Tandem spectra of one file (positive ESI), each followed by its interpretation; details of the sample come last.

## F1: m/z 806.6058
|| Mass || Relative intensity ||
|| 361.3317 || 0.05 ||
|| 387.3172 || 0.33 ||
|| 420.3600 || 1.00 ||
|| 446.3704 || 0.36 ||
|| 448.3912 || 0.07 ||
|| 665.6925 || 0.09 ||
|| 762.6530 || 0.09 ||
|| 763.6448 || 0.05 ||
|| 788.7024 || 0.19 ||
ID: Composition C47H85NO7P+; not identified further. This scan alone may not settle the call. Observed at 3724 s.
Assigned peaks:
361.3317 C21H45O4+
420.3600 C23H51NO3P+
448.3912 C25H55NO3P+

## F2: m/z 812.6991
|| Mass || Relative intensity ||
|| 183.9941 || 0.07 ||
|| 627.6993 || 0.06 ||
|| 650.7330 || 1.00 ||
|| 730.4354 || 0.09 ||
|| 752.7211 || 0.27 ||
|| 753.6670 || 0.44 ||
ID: Best ion formula, uncertain: C48H94NO8+. This scan alone may not settle the call. Observed at 3729 s.

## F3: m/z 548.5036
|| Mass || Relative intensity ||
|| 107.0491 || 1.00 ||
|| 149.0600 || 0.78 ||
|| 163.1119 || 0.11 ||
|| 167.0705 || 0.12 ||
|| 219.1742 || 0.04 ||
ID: Likely Irganox 1076, CCCCCCCCCCCCCCCCCCOC(=O)CCc1cc(C(C)(C)C)c(O)c(C(C)(C)C)c1 or a close isomer (C35H62O3, [M+NH4]+). Observed at 3731 s.
Assigned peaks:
107.0491 C7H7O+
149.0600 C9H9O2+
163.1119 C11H15O+
167.0705 C9H11O3+
219.1742 C15H23O+
Structure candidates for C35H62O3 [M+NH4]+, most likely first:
Irganox 1076, CCCCCCCCCCCCCCCCCCOC(=O)CCc1cc(C(C)(C)C)c(O)c(C(C)(C)C)c1 0.81
not listed 0.19

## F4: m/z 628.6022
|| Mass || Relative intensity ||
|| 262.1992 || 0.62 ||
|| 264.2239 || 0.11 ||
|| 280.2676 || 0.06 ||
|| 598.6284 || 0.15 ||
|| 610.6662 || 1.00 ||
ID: Composition C42H78NO2+; not identified further. This scan alone may not settle the call. Much of the strong signal is not assigned to this ion. Observed at 3732 s.

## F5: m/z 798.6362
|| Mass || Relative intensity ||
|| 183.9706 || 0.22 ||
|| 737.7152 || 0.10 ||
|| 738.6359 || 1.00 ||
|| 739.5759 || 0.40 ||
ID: Best ion formula, uncertain: C46H89NO7P+. This scan alone may not settle the call. Observed at 3734 s.

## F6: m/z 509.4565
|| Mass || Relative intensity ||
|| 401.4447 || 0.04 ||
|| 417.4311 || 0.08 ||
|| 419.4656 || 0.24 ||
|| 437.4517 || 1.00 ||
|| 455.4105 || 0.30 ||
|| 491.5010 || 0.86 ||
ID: Best ion formula, uncertain: C32H61O4+. This scan alone may not settle the call. Much of the strong signal is not assigned to this ion. Observed at 3735 s.

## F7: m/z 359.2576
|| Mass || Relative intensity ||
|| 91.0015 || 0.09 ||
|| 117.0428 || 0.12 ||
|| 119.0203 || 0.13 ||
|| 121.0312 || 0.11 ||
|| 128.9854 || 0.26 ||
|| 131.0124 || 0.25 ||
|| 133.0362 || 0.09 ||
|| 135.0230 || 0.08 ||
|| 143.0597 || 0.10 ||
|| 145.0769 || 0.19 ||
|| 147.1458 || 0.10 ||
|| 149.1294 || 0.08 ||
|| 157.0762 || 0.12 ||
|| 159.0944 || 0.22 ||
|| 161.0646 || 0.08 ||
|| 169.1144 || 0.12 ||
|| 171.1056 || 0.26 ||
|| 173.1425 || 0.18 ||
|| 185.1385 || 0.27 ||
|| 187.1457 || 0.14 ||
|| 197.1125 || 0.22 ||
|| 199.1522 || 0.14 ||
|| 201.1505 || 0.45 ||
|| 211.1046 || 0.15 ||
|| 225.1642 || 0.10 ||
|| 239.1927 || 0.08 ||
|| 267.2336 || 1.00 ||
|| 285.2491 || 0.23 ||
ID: Best ion formula, uncertain: C23H35O3+. Much of the strong signal is not assigned to this ion. Observed at 3736 s.

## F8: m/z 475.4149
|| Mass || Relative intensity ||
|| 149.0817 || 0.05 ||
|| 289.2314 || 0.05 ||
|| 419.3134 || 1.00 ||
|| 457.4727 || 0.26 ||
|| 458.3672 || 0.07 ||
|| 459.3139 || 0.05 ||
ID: Best ion formula, uncertain: C31H55O3+. This scan alone may not settle the call. Much of the strong signal is not assigned to this ion. Observed at 3738 s.

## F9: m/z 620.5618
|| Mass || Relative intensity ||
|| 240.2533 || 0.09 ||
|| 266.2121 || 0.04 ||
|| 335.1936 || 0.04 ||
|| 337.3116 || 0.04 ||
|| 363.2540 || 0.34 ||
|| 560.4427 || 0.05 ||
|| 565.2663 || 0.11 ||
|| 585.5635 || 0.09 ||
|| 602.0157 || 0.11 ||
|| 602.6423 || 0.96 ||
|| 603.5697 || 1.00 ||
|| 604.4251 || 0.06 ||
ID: Best ion formula, uncertain: C39H74NO4+. This scan alone may not settle the call. Observed at 3741 s.

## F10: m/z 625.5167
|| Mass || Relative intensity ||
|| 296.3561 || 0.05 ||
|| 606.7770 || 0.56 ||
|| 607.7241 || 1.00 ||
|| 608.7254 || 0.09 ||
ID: Best ion formula, uncertain: C39H70NaO4+. Another ion of the same compound would help confirm this. Observed at 3742 s.

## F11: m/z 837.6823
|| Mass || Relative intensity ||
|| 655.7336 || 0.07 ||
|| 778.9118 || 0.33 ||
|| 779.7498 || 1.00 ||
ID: Composition C47H95N2NaO6P+; not identified further. This scan alone may not settle the call. Much of the strong signal is not assigned to this ion. Observed at 3743 s.

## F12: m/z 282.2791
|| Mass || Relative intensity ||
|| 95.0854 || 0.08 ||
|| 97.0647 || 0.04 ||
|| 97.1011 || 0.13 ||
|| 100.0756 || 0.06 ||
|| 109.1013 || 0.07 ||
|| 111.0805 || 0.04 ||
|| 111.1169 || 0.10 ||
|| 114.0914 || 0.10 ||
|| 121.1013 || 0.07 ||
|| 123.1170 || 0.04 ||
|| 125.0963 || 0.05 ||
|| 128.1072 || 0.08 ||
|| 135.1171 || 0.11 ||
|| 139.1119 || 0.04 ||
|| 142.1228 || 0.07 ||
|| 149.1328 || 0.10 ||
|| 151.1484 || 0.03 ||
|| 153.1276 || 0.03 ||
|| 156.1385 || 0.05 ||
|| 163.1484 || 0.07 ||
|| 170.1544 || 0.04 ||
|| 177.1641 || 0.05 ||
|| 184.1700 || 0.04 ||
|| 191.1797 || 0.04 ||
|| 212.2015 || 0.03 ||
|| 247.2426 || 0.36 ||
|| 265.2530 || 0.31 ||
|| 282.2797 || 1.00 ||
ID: Tentatively the lipid FA 18:1 amide (C18H35NO, [M+H]+). Observed at 3746 s.
Assigned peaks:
95.0854 C7H11+
97.0647 C6H9O+
97.1011 C7H13+
100.0756 C5H10NO+
109.1013 C8H13+
111.0805 C7H11O+
111.1169 C8H15+
114.0914 C6H12NO+
121.1013 C9H13+
123.1170 C9H15+
125.0963 C8H13O+
128.1072 C7H14NO+
135.1171 C10H15+
139.1119 C9H15O+
142.1228 C8H16NO+
149.1328 C11H17+
151.1484 C11H19+
153.1276 C10H17O+
156.1385 C9H18NO+
170.1544 C10H20NO+
184.1700 C11H22NO+
212.2015 C13H26NO+
247.2426 C18H31+
265.2530 C18H33O+
282.2797 C18H36NO+ precursor

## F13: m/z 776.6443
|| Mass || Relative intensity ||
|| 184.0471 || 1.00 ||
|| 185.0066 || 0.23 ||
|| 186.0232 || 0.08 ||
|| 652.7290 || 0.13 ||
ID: Best ion formula, uncertain: C44H89NO7P+. What was isolated is the M+2 isotope of that ion. Observed at 3747 s.

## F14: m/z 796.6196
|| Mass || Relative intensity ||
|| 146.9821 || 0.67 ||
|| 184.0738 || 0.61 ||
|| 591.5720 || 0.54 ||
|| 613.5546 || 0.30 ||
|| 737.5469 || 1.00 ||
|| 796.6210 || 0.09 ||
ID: Best ion formula, uncertain: C44H88NNaO7P+. Observed at 3748 s.
Assigned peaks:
146.9821 C2H5NaO4P+
737.5469 C41H79NaO7P+
796.6210 C44H88NNaO7P+ precursor

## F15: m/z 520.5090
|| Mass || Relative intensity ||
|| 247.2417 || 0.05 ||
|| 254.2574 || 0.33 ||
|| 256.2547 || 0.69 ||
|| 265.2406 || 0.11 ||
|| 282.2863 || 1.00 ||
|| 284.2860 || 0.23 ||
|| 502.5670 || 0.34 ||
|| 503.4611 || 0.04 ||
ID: Best ion formula, uncertain: C34H66NO2+. Much of the strong signal is not assigned to this ion. Observed at 3756 s.

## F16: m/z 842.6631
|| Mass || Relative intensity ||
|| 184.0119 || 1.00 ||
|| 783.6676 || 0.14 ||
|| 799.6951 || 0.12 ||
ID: Best ion formula, uncertain: C48H93NO8P+. This scan alone may not settle the call. Observed at 3758 s.

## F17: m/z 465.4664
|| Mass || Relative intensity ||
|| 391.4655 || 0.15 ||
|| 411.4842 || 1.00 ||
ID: Best ion formula, uncertain: C31H61O2+. Another ion of the same compound would help confirm this. Much of the strong signal is not assigned to this ion. Observed at 3760 s.

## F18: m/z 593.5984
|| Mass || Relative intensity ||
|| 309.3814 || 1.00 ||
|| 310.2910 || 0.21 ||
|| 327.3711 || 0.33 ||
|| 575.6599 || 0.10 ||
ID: Best ion formula, uncertain: C38H77N2O2+. This scan alone may not settle the call. Much of the strong signal is not assigned to this ion. Observed at 3763 s.

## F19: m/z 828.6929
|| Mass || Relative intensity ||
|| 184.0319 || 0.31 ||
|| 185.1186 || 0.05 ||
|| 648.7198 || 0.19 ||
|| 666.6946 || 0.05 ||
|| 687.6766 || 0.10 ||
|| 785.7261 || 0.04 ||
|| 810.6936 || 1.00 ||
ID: Best ion formula, uncertain: C48H94NO9+. Observed at 3764 s.

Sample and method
Organism or sample type: Homo sapiens
Acquired on: LTQ Orbitrap Velos
Preparation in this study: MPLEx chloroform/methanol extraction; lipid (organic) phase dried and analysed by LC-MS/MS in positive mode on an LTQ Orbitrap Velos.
Time: 24 hours
Treatment: MERS-CoV delta16 mutant infection
Method: lipidomics, positive mode
Material: Calu-3 2B4 cells
Study: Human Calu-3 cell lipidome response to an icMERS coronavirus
